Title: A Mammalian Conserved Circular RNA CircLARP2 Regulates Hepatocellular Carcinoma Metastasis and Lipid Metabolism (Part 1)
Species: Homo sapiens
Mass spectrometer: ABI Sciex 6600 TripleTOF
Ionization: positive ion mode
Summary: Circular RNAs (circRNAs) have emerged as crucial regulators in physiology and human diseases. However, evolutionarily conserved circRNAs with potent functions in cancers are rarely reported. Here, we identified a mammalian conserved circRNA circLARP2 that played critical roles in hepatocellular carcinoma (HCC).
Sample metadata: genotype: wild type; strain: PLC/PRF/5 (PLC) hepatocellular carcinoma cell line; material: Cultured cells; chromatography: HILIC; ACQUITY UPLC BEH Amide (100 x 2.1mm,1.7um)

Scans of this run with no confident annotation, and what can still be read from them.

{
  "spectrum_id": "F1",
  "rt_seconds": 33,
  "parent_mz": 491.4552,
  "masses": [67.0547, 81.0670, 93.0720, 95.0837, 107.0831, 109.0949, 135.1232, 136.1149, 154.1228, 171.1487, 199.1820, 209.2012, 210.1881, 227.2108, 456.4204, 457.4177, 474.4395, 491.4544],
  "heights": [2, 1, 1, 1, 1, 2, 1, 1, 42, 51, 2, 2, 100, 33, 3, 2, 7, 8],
  "label": ["", "", "", "", "", "", "", "", "C9H16NO+", "C9H19N2O+", "", "", "", "C13H27N2O+", "", "", "", "precursor"]
}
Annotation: Ion formula C31H59N2O2+; adduct and structure open.

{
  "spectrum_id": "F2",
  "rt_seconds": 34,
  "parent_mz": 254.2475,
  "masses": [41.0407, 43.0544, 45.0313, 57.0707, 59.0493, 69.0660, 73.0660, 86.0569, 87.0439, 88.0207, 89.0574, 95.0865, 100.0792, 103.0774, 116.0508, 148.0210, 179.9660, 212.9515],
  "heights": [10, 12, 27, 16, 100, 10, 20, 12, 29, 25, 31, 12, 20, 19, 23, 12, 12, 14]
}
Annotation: Ion formula C16H32NO+; adduct and structure open. This ion alone may not settle the call.

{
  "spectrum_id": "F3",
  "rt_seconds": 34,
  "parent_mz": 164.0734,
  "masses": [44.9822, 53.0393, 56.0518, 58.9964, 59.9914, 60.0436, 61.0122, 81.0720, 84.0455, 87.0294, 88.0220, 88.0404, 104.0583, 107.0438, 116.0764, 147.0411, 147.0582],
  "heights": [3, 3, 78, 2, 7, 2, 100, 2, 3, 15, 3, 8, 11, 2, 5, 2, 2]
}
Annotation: Ion formula C6H14NO2S+; adduct and structure open. Much of the strong signal is not assigned to this ion.
